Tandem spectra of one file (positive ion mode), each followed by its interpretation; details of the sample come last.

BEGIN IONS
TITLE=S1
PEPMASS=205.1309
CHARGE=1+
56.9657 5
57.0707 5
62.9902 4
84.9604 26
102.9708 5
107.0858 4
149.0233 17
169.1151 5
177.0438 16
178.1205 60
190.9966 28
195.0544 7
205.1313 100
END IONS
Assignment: Best ion formula, uncertain: C10H18N2NaO+.

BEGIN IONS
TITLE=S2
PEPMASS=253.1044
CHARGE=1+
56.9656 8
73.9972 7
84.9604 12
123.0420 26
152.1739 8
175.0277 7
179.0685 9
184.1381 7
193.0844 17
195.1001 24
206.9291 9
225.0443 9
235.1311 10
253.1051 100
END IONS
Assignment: Best ion formula, uncertain: C11H18NaO5+. This spectrum alone may not be enough to confirm it.

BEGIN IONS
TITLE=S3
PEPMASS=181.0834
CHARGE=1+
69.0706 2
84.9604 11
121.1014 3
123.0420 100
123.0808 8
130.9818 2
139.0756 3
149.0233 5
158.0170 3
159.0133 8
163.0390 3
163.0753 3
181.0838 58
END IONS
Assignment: Best ion formula, uncertain: C8H14NaO3+.
Annotated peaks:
  181.0838: C8H14NaO3+ (precursor)
  123.0808: C8H11O+ (H3NaO2 lost)
  123.0420: C5H8NaO2+ (C3H6O lost)
Chance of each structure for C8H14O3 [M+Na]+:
  0.27 1-hydroxypropyl 2-methylbut-2-enoate, CC=C(C)C(=O)OC(O)CC
  0.09 4-hydroxy-4-methylheptane-2,6-dione, CC(=O)CC(C)(O)CC(C)=O
  0.07 1-hydroxypropyl 3-methylbut-2-enoate, CCC(O)OC(=O)C=C(C)C
  0.06 6-hydroxy-6-methylheptane-2,4-dione, CC(=O)CC(=O)CC(C)(C)O
  0.51 not listed

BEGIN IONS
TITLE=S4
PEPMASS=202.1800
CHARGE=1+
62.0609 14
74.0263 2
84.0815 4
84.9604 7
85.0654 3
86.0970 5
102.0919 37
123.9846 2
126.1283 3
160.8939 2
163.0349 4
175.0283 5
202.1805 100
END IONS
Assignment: [M+H]+ of C11H23NO2, probably 4-Hydroxy-1-(2-hydroxyethyl)-2,2,6,6-tetramethylpiperidine, CC1(C)CC(O)CC(C)(C)N1CCO.
Annotated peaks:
  202.1805: C11H24NO2+ (precursor)
  126.1283: C8H16N+ (C3H8O2 lost)
  102.0919: C5H12NO+
  86.0970: C5H12N+
  85.0654: C5H9O+
  84.0815: C5H10N+ tetrahydropyridinium (piperidine type)
  62.0609: C2H8NO+
Chance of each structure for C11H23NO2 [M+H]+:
  0.74 4-Hydroxy-1-(2-hydroxyethyl)-2,2,6,6-tetramethylpiperidine, CC1(C)CC(O)CC(C)(C)N1CCO
  0.04 1-(2-hydroxyethyl)-2,2,5,6-tetramethylpiperidin-4-ol, CC1C(O)CC(C)(C)N(CCO)C1C
  0.04 1-(2-hydroxyethyl)-2,2,5,5-tetramethylpiperidin-4-ol, CC1(C)CN(CCO)C(C)(C)CC1O
  0.18 not listed

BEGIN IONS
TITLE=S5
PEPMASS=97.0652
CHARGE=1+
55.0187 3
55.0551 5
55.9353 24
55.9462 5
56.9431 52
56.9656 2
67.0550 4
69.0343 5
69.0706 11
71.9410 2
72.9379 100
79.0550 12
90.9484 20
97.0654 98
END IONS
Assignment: Losses from the precursor: H2O to 79.0550, CO to 69.0706. Fragments with one fitting formula: 79.0550 C6H7+, 69.0706 C5H9+. No confident formula. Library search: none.

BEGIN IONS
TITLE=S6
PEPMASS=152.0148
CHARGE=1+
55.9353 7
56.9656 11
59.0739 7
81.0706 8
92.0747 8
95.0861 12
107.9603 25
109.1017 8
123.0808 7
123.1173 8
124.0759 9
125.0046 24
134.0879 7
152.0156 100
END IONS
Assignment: Losses from the precursor: HCN to 125.0046. No confident formula. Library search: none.

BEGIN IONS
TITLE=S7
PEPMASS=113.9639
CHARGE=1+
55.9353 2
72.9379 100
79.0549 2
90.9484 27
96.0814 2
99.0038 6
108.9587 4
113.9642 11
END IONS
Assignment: Likely iron adduct ion: FeC2H4NO+.

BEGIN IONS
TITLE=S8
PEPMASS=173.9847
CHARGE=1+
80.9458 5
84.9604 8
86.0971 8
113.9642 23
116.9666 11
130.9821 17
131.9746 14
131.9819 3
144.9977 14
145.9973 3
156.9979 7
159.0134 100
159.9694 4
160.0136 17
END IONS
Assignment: Reads as inorganic or metal-containing ion.

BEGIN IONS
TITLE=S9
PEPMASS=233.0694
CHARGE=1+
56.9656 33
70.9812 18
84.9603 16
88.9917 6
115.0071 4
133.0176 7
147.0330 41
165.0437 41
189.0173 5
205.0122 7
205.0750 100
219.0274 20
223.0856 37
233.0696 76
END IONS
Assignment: Likely calcium adduct ion: CaC8H17O5+.

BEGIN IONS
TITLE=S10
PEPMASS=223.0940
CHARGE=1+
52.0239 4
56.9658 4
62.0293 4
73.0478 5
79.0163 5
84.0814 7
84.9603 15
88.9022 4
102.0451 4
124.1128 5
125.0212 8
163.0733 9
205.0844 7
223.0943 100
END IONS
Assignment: Losses from the precursor: H2O to 205.0844, C2H4O2 to 163.0733. No confident formula. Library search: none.

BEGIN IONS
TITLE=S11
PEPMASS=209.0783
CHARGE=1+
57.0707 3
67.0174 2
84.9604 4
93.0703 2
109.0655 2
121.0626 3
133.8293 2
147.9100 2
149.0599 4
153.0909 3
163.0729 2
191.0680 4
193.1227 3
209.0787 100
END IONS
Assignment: Best ion formula, uncertain: C9H14NaO4+. This spectrum alone may not be enough to confirm it.
Annotated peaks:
  209.0787: C9H14NaO4+ (precursor)
  191.0680: C9H12NaO3+ (H2O lost)
  163.0729: C8H12NaO2+ (CH2O2 lost)
  149.0599: C9H9O2+ (H5NaO2 lost)
  121.0626: C6H10NaO+ (C3H4O3 lost)
  109.0655: C7H9O+
  93.0703: C7H9+
  67.0174: C4H3O+
  57.0707: C4H9+

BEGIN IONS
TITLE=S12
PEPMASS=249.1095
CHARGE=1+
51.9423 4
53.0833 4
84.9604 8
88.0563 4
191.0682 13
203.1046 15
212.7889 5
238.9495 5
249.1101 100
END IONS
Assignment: Best ion formula, uncertain: C12H18NaO4+. This spectrum alone may not be enough to confirm it.

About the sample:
MS platform: Q Exactive
Preparation in this study: Commercial chemical standards in 96-well plate, positive-mode ESI, Q Exactive Orbitrap LC-MS/MS.
Sample: method: positive ESI, Q Exactive Orbitrap; material: THIOPURINE S-METHYLETHER; run type: standard
Dataset: MSMS-Chooser - GNPS00005
Accession: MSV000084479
